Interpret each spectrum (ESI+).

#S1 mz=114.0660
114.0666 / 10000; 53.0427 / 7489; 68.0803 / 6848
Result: Tentative composition C4H8N3O+. A better scan would help confirm this. The spectrum may be mixed. Retention 1803 s. Collision energy 53.

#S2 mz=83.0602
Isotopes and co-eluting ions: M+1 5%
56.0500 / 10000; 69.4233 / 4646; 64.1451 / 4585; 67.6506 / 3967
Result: Composition C4H7N2+; not identified further. A better scan would help confirm this. Some main peaks are unassigned, so the spectrum may be mixed. Retention 1806 s. Collision energy 53.

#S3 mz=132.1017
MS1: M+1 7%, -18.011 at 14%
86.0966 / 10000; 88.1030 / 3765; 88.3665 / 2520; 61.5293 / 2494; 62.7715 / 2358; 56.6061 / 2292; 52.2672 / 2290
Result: Composition C6H14NO2+; not identified further. A better scan would help confirm this. Some main peaks are unassigned, so the spectrum may be mixed. Retention 1813 s. Collision energy 53.

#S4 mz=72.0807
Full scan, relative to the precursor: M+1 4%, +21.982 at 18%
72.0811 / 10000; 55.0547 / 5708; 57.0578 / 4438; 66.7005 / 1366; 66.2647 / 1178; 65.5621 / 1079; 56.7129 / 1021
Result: Ion C4H10N+, likely [M+H]+ of C4H9N; structure open. Estimated probability 0.91. Retention 1800 s. Collision energy 53.
Fragment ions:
  72.0811: precursor
  55.0547: C4H7+ loss of NH3
Possible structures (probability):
  Pyrrolidine, C1CCNC1 as [M+H]+ 0.26
  1-amino-2-methylpropan-2-ol, CC(C)(O)CN as [M+H-H2O]+ 0.05
  other 0.69

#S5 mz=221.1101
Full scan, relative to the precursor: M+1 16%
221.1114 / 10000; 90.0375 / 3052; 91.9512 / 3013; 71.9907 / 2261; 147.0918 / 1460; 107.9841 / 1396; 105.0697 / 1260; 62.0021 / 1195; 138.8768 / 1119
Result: [M+H]+ of C12H16N2S; probably Xylazine, Cc1cccc(C)c1NC1=NCCCS1 or a near isomer. Class: Benzene and substituted derivatives. Estimated probability 0.90. Retention 1807 s. Collision energy 53.
Fragment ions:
  221.1114: precursor
  147.0918: C9H11N2+ loss of C3H6S
  105.0697: C8H9+
  90.0375: C3H8NS+
  71.9907: C2H2NS+
  62.0021: C4N+
Possible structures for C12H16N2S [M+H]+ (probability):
  Xylazine, Cc1cccc(C)c1NC1=NCCCS1 0.44
  other 0.56

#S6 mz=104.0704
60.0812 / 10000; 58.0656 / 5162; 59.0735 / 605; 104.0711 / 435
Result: Ion C4H10NO2+, likely [M+H]+ of C4H9NO2; structure open. Estimated probability 0.74. The spectrum may be mixed. Retention 1800 s. Collision energy 53.
Fragment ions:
  104.0711: precursor
  60.0812: C3H10N+ loss of CO2
  58.0656: C3H8N+ loss of CH2O2

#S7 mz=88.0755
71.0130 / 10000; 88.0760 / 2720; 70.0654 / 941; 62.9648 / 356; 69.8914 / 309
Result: Tentative composition C4H10NO+. Some main peaks are unassigned, so the spectrum may be mixed. The spectrum may be mixed. Retention 1810 s. Collision energy 53.

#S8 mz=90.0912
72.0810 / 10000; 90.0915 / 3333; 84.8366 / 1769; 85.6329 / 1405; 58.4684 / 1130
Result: Ion C4H12NO+, likely [M+H]+ of C4H11NO; structure open. A better scan would help confirm this. Estimated probability 0.73. The spectrum may be mixed. Retention 1814 s. Collision energy 53.
Fragment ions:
  90.0915: precursor
  72.0810: C4H10N+ loss of H2O
Possible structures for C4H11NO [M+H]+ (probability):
  Dimethylethanolamine, CN(C)CCO 0.37
  2-(ethylamino)ethanol, CCNCCO 0.09
  (propan-2-ylamino)methanol, CC(C)NCO 0.03
  other 0.51

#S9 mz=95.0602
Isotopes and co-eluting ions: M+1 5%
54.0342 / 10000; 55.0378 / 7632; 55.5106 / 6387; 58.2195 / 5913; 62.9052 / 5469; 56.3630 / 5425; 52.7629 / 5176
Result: Composition C5H7N2+; not identified further. Some main peaks are unassigned, so the spectrum may be mixed. Retention 1810 s. Collision energy 53.

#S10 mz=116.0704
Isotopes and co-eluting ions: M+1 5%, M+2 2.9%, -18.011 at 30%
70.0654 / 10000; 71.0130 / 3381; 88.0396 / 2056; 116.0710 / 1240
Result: Tentatively Proline, O=C(O)C1CCCN1 (C5H9NO2, [M+H]+). Class: Carboxylic acids and derivatives. Estimated probability 0.59. Retention 1810 s. Collision energy 53.
Fragment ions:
  116.0710: precursor
  88.0396: C3H6NO2+ loss of C2H4
  71.0130: C3H3O2+ loss of C2H7N
  70.0654: C4H8N+ loss of CH2O2
Possible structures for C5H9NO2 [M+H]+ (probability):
  Proline, O=C(O)C1CCCN1 0.59
  other 0.41

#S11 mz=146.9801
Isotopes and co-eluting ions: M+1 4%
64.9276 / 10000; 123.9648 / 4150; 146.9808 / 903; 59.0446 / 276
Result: Likely inorganic or metal-containing ion. A better scan would help confirm this. Estimated probability 0.78. Retention 1813 s. Collision energy 53.

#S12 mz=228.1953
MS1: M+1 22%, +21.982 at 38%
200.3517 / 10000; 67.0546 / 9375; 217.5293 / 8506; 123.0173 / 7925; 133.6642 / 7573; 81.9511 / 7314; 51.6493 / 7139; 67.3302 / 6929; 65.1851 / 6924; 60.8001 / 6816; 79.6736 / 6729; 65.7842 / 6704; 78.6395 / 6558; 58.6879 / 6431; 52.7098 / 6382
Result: Composition C13H26NO2+; not identified further. Some main peaks are unassigned, so the spectrum may be mixed. Retention 1810 s. Collision energy 53.

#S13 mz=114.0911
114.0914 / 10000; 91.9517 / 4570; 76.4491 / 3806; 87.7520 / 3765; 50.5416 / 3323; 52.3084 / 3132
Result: Tentative composition C6H12NO+. A better scan would help confirm this. Some main peaks are unassigned, so the spectrum may be mixed. The spectrum may be mixed. Retention 1803 s. Collision energy 53.

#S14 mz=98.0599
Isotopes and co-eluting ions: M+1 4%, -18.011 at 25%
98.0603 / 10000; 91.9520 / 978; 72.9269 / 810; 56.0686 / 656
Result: Composition C5H8NO+; not identified further. A better scan would help confirm this. Retention 1814 s. Collision energy 53.

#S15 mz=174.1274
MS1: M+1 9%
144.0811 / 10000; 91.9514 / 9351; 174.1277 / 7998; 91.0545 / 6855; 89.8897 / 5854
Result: Ion C12H16N+, likely [M+H]+ of C12H15N; structure open. Estimated probability 0.77. Retention 1810 s. Collision energy 53.
Fragment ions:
  174.1277: precursor
  144.0811: C10H10N+ loss of C2H6
  91.0545: C7H7+ loss of C5H9N
Possible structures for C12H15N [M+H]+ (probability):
  C#CCNC(C)Cc1ccccc1 0.34
  2,3,4-trimethyl-1,2-dihydroquinoline, CC1=C(C)C(C)Nc2ccccc21 0.04
  N,3-dimethyl-2-phenylbut-2-en-1-imine, CN=CC(=C(C)C)c1ccccc1 0.03
  other 0.59

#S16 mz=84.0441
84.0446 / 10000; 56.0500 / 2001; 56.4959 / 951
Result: Ion C4H6NO+, likely [M+H]+ of C4H5NO; structure open. A better scan would help confirm this. Estimated probability 0.80. The spectrum may be mixed. Retention 1807 s. Collision energy 53.
Fragment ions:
  84.0446: precursor
  56.0500: C3H6N+ loss of CO

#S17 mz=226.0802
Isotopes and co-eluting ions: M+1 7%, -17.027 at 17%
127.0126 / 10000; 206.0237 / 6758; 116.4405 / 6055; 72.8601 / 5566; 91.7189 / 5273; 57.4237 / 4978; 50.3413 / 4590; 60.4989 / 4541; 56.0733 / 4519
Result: Composition C12H15ClNO+; not identified further. What was isolated is the M+2 isotope of that ion. Retention 1803 s. Collision energy 53.

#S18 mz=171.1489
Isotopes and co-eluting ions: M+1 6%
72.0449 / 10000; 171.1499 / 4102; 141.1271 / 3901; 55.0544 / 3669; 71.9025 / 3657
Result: Ion C9H19N2O+, likely [M+H]+ of C9H18N2O; structure open. Estimated probability 0.73. Retention 1814 s. Collision energy 53.
Fragment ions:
  171.1499: precursor
  72.0449: C3H6NO+ loss of C6H13N
  55.0544: C4H7+
Possible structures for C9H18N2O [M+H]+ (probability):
  3-Cyclohexyl-1,1-dimethylurea, CN(C)C(=O)NC1CCCCC1 0.25
  other 0.75

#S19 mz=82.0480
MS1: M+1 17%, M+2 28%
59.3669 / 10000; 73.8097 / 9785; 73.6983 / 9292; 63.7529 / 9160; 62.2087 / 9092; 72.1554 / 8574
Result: Composition C4H5N2+; not identified further. What was isolated is the M+1 isotope of that ion. Retention 1803 s. Collision energy 53.

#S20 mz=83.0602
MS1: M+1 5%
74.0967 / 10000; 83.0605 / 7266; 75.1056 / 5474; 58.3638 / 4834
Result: Composition C4H7N2+; not identified further. A better scan would help confirm this. Some main peaks are unassigned, so the spectrum may be mixed. Retention 1806 s. Collision energy 53.

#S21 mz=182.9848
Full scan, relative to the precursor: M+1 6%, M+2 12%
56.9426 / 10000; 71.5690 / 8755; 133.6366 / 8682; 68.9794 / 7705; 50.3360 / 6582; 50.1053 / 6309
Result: Likely inorganic or metal-containing ion. A better scan would help confirm this. Estimated probability 0.78. Retention 1803 s. Collision energy 53.

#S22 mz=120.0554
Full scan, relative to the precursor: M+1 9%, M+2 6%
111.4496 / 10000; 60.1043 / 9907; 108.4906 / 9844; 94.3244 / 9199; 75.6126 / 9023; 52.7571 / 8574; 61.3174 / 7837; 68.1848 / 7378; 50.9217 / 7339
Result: Tentative composition C6H6N3+. A better scan would help confirm this. Some main peaks are unassigned, so the spectrum may be mixed. Retention 1800 s. Collision energy 53.

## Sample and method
Organism or sample type: Rattus norvegicus
Instrument: Thermo Q Exactive Orbitrap
This injection: health: control (group housed); dose: 15 mg/kg/day; treatment: fluoxetine; time: 3 weeks treatment; material: serum; chromatography: HILIC; SeQuant ZIC-HILIC (150 x 2.1mm,5um)
Data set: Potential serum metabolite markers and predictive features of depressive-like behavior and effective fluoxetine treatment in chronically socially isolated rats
